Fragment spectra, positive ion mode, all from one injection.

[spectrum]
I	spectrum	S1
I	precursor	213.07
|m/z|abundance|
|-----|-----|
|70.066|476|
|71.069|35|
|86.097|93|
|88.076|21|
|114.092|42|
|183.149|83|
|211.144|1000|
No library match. Formula: undetermined. Fragments with one fitting formula: 86.097 C5H12N+, 70.066 C4H8N+. Commonly read as 70.066 (proline immonium), though other structures fit. Eluted at 10.0 min.

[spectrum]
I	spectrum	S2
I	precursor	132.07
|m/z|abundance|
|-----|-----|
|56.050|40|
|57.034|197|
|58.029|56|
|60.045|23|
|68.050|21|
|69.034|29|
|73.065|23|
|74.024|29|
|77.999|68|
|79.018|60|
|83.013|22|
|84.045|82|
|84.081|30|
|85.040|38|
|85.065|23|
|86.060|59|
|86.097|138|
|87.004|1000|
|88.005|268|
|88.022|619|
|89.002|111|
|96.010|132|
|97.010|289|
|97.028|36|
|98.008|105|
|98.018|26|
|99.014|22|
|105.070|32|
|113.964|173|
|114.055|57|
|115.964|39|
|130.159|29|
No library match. Formula: undetermined. Fragments with one fitting formula: 86.097 C5H12N+. Eluted at 9.9 min.

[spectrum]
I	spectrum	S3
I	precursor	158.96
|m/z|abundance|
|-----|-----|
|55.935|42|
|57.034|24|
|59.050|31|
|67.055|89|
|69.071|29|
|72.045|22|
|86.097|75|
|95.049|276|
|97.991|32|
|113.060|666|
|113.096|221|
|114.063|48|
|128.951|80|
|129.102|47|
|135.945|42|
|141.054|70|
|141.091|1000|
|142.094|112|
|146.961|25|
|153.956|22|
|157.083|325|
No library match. Formula: undetermined. Eluted at 10.0 min.

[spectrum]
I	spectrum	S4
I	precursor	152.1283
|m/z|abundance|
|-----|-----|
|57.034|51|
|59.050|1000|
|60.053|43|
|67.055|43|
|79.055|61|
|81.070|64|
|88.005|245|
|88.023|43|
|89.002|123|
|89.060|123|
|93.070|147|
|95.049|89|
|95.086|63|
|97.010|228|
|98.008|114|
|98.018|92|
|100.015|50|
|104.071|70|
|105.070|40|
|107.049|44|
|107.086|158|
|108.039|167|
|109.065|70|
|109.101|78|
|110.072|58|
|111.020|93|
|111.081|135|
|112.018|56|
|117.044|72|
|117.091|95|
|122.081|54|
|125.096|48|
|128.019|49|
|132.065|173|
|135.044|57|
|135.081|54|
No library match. Formula: undetermined. Fragments with one fitting formula: 122.081 C4H12NO3+. Eluted at 9.9 min.

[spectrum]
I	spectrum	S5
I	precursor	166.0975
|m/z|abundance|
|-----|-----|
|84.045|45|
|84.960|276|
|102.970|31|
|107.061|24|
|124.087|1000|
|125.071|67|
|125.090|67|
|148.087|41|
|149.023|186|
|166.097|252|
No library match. Formula: undetermined. Fragments with one fitting formula: 125.071 C6H9N2O+, 124.087 C6H10N3+. Eluted at 10.0 min.

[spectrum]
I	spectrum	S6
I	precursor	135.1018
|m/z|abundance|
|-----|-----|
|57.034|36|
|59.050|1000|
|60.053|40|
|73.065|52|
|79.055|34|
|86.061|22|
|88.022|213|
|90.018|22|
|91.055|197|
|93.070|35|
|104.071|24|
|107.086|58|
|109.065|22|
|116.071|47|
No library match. Formula: undetermined. Fragments with one fitting formula: 73.065 C4H9O+, 59.050 C3H7O+. Eluted at 10.0 min.

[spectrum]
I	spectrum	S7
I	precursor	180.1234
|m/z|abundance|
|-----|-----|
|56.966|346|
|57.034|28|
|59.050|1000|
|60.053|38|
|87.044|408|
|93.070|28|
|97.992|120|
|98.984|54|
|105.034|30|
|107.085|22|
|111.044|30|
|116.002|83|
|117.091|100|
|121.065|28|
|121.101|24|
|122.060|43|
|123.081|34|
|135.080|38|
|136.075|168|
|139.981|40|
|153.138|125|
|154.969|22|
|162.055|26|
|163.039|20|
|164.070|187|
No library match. Formula: undetermined. Fragments with one fitting formula: 117.091 C6H13O2+, 59.050 C3H7O+. Eluted at 9.9 min.

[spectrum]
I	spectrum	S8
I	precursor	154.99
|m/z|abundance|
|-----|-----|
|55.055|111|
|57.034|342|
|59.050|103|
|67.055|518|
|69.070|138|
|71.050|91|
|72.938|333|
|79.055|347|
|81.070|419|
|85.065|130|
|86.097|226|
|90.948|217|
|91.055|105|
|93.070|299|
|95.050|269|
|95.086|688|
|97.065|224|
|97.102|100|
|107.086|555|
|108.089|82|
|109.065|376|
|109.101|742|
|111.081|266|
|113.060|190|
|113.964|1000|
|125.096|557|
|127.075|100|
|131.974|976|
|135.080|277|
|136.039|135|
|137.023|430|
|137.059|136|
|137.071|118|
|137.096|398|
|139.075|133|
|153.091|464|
Likely iron adduct ion: FeC4H7N2O+. This scan alone may not settle the call. (p = 0.93). Eluted at 10.0 min.

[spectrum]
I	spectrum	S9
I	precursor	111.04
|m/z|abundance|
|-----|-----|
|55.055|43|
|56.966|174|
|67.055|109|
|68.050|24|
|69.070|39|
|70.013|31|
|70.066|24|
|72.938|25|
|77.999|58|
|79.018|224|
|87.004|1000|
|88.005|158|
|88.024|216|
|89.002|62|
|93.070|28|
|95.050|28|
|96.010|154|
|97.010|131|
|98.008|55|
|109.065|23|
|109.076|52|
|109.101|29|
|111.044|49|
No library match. Formula: undetermined. Eluted at 10.0 min.

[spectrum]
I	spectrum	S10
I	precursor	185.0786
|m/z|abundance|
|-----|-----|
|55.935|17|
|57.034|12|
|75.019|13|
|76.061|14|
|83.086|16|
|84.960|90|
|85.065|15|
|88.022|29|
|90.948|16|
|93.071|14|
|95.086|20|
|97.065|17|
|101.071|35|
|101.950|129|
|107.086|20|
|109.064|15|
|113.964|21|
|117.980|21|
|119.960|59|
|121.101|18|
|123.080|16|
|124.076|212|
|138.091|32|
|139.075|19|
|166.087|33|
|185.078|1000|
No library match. Formula: undetermined. Fragments with one fitting formula: 85.065 C5H9O+, 83.086 C6H11+, 57.034 C3H5O+. Eluted at 10.0 min.

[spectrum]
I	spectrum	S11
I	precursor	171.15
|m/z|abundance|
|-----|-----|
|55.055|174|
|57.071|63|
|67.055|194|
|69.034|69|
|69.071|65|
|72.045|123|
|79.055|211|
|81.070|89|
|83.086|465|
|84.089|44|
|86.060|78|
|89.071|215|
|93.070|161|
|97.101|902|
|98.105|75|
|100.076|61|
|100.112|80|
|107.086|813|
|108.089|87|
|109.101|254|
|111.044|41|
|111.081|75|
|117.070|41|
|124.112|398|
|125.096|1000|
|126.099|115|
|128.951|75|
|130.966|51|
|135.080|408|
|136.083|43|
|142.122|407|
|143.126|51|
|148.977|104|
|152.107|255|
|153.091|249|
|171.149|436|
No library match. Formula: undetermined. Fragments with one fitting formula: 125.096 C8H13O+, 124.112 C8H14N+, 111.081 C7H11O+, 109.101 C8H13+, 100.112 C6H14N+, 100.076 C5H10NO+, 97.101 C7H13+, 89.071 C3H9N2O+, 86.060 C4H8NO+, 83.086 C6H11+, 81.070 C6H9+, 72.045 C3H6NO+, 69.071 C5H9+, 69.034 C4H5O+, 67.055 C5H7+, 57.071 C4H9+. Eluted at 10.0 min.

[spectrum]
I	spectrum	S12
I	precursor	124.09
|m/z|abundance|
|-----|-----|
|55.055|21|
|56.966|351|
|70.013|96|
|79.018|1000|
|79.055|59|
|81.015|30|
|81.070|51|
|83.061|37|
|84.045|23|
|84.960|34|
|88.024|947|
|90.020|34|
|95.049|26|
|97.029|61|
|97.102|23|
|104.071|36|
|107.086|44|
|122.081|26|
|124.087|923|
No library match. Formula: undetermined. Fragments with one fitting formula: 81.070 C6H9+, 79.055 C6H7+. Eluted at 10.0 min.

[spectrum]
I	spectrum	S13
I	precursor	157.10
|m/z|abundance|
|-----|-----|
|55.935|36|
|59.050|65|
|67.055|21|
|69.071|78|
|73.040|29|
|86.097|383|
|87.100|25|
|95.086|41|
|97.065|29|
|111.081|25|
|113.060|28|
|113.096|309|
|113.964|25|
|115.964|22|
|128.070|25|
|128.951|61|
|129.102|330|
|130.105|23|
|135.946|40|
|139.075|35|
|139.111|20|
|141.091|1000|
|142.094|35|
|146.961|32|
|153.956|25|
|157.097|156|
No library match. Formula: undetermined. Fragments with one fitting formula: 69.071 C5H9+. Eluted at 10.0 min.

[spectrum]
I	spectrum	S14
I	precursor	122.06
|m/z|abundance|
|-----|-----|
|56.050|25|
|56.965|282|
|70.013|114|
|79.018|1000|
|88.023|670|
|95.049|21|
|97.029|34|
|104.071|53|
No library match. Formula: undetermined. Fragments with one fitting formula: 79.018 C5H3O+. Eluted at 9.9 min.

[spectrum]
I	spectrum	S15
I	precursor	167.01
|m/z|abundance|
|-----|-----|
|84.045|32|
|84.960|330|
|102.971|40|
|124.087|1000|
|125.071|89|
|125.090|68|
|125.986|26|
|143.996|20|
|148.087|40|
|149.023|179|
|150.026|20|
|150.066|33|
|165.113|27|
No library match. Formula: undetermined. Eluted at 10.0 min.

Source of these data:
Species: Nostoc punctiforme
Instrument: Q Exactive
Preparation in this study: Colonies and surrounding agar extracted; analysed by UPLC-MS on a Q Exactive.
Study design: Nostoc punctiforme wild type and a pks2 knockout mutant were grown on nitrogen-replete (BG11) and nitrogen-free (BG110) agar. Colonies and surrounding agar were extracted to compare metabolite profiles between mutant and wild type.
Extract: colony and surrounding agar
Strain: ATCC 29133 (PCC 73102)
Genotype: pks2 knockout
Medium: BG110 agar (no nitrogen)
Project: Nostoc punctiforme ATCC 29133
